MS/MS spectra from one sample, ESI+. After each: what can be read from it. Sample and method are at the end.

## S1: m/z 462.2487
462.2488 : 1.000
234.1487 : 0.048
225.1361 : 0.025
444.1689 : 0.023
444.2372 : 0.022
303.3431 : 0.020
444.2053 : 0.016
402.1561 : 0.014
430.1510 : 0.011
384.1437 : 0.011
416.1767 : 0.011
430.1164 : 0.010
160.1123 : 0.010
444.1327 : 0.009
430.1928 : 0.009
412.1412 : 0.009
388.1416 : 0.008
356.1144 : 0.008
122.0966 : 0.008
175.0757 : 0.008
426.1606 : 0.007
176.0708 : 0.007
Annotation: Tentative composition C25H36NO7+. It comes off at 6.9 min.

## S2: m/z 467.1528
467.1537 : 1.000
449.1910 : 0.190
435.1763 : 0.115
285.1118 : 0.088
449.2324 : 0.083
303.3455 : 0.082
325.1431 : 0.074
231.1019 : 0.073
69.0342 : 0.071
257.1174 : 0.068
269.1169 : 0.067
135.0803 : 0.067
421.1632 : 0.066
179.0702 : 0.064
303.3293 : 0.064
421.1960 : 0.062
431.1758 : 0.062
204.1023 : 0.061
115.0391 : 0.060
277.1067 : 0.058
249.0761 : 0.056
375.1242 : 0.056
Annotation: Low-mass fragments fit 115.0391 C5H7O3+, 69.0342 C4H5O+. It comes off at 6.9 min.

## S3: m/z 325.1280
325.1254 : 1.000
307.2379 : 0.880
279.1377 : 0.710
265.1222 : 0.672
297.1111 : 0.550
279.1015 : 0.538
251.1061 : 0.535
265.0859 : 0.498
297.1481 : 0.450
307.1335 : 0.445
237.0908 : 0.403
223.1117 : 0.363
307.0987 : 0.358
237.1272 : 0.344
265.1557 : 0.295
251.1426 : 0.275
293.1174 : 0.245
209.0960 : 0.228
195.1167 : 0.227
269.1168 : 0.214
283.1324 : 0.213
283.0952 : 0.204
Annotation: Tentative composition C16H21O7+. This spectrum alone may not be enough to confirm it. It comes off at 6.9 min.

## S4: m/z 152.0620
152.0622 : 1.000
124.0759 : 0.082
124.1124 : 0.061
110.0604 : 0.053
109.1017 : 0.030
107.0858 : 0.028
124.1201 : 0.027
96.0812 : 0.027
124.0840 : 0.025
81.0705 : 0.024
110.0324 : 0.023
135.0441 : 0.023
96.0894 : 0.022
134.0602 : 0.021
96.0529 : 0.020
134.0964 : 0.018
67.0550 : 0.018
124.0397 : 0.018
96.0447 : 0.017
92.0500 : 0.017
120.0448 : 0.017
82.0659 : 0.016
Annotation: Unassigned. It comes off at 6.9 min.

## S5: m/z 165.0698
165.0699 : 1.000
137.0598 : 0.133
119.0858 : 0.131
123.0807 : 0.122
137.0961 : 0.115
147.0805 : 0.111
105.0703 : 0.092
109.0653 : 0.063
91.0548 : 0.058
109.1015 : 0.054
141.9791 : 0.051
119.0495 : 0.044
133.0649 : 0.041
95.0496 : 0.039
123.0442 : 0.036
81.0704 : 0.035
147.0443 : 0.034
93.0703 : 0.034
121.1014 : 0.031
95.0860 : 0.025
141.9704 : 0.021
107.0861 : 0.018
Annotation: Low-mass fragments fit 91.0548 C7H7+. Commonly read as 91.0548 (benzyl or tropylium), though other structures fit. It comes off at 6.9 min.

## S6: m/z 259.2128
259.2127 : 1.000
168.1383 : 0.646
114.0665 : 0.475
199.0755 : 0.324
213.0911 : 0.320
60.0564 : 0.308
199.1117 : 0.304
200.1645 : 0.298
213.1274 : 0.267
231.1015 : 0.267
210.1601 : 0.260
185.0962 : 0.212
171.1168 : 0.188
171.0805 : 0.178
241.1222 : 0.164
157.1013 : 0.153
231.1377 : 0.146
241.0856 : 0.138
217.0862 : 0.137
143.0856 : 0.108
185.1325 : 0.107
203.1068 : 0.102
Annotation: Low-mass fragments fit 114.0665 C4H8N3O+. It comes off at 6.9 min.

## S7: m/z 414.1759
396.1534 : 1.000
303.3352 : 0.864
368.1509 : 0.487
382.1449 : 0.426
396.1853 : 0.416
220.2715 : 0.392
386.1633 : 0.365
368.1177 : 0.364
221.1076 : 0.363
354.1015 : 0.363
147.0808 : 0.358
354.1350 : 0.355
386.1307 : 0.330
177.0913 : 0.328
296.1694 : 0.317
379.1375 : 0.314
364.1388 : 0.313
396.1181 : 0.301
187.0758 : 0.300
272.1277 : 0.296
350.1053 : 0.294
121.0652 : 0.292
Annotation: Low-mass fragments fit 121.0652 C8H9O+. It comes off at 7.0 min.

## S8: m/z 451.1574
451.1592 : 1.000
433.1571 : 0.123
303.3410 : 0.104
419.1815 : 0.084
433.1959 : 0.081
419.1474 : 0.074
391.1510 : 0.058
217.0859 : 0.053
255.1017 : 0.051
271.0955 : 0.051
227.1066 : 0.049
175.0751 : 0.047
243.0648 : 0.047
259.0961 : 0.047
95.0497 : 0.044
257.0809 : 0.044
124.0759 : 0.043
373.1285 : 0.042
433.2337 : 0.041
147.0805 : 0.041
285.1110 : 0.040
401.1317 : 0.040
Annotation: Tentative composition C20H28NaO10+. It comes off at 7.0 min.

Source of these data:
Listed for the study as a whole: Synechococcus, environmental samples
Mass spectrometer: Orbitrap QExactive HF
Preparation in this study: Solid-phase extracted DOM and algal extracts, reversed-phase LC, Orbitrap Q Exactive HF, positive mode MS2.
Run details: material: mixture of algal extract and marine DOM
Project: DOM Interlab-LCMS 2021 - lab15
MassIVE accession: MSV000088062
